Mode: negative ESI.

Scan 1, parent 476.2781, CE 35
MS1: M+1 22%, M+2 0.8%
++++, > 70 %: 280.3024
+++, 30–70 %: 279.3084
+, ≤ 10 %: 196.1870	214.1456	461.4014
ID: Tentative composition C23H43NO7P-. A better scan would help confirm this. It comes off at 4802 s.

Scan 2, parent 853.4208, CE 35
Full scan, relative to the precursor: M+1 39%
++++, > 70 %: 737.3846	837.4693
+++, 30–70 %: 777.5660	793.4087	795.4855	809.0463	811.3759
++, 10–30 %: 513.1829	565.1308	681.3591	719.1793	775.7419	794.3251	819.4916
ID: Tentative composition C43H65O17-. A better scan would help confirm this. Much of the strong signal is not assigned to this ion. It comes off at 4803 s.

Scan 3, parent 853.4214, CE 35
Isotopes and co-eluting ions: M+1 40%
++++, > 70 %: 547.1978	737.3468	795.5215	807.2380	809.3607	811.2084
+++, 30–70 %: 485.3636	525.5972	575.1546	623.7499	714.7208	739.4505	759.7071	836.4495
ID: Tentative composition C43H65O17-. Much of the strong signal is not assigned to this ion. It comes off at 4805 s.

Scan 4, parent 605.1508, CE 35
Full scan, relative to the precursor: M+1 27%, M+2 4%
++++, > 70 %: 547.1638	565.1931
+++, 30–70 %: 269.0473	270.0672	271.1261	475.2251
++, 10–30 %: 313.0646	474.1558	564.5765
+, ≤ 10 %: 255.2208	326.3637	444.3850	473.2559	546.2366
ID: Tentative composition C28H29O15-. Much of the strong signal is not assigned to this ion. It comes off at 4805 s.

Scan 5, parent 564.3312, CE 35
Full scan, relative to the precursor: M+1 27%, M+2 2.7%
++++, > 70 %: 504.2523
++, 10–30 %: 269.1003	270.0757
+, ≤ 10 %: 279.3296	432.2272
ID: Ion formula C27H51NO9P-; adduct and structure open. A better scan would help confirm this. It comes off at 4812 s.

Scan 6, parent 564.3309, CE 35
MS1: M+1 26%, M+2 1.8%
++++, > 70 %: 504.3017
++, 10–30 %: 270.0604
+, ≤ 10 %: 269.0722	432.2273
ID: Ion formula C27H51NO9P-; adduct and structure open. A better scan would help confirm this. Much of the strong signal is not assigned to this ion. It comes off at 4815 s.

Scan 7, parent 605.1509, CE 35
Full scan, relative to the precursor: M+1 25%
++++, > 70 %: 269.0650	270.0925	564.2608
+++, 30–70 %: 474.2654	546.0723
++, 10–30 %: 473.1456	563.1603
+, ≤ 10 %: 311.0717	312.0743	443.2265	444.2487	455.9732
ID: Ion formula C28H29O15-; adduct and structure open. A better scan would help confirm this. Much of the strong signal is not assigned to this ion. It comes off at 4815 s.

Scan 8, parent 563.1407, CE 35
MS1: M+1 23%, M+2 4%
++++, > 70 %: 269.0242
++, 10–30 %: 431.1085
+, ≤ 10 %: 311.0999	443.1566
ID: Tentative composition C26H27O14-. It comes off at 4815 s.

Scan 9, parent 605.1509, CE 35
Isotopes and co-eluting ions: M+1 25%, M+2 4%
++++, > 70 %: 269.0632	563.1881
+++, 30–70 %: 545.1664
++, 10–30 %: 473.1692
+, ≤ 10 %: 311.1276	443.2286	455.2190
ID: Ion formula C28H29O15-; adduct and structure open. A better scan would help confirm this. It comes off at 4817 s.

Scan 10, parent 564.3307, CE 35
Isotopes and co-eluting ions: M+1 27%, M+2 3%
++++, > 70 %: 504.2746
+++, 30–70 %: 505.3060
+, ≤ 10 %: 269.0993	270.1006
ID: Ion C27H51NO9P-, likely [M+HCOO]- of C26H50NO7P; structure open. Class: Glycerophospholipids. A better scan would help confirm this. It comes off at 4818 s.
Peak formulas, by exact mass: 504.2746 C24H43NO8P- (loss of C3H8O)

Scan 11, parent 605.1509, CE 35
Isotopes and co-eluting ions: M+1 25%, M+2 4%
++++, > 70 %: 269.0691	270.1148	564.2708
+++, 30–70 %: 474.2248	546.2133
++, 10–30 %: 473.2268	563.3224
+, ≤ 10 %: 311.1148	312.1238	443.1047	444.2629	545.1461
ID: Ion formula C28H29O15-; adduct and structure open. A better scan would help confirm this. Much of the strong signal is not assigned to this ion. It comes off at 4818 s.

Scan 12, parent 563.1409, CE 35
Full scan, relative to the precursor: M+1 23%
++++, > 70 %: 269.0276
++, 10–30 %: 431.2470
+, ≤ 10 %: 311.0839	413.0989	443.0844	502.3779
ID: Ion formula C26H27O14-; adduct and structure open. A better scan would help confirm this. It comes off at 4818 s.

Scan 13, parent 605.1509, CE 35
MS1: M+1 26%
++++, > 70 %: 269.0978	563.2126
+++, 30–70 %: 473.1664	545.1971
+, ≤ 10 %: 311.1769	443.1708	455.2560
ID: Ion formula C28H29O15-; adduct and structure open. A better scan would help confirm this. Much of the strong signal is not assigned to this ion. It comes off at 4820 s.

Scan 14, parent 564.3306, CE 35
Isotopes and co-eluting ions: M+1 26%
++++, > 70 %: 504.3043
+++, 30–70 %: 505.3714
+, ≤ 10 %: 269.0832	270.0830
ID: Tentative composition C27H51NO9P-. Much of the strong signal is not assigned to this ion. It comes off at 4820 s.

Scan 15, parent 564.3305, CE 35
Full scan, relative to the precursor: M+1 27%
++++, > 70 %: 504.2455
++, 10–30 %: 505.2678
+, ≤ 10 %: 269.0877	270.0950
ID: Ion formula C27H51NO9P-; adduct and structure open. A better scan would help confirm this. It comes off at 4823 s.

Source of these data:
Listed for the study as a whole: Petroselinum crispum, blank sample
Instrument: LTQ-FT (Thermo Fisher Scientific)
This injection: cultivar: Paramount; organism: Petroselinum crispum; tissue: shoot; treatment: greenhouse grown, 34S labeled
Project: LC-MS analysis of parsley
Accession: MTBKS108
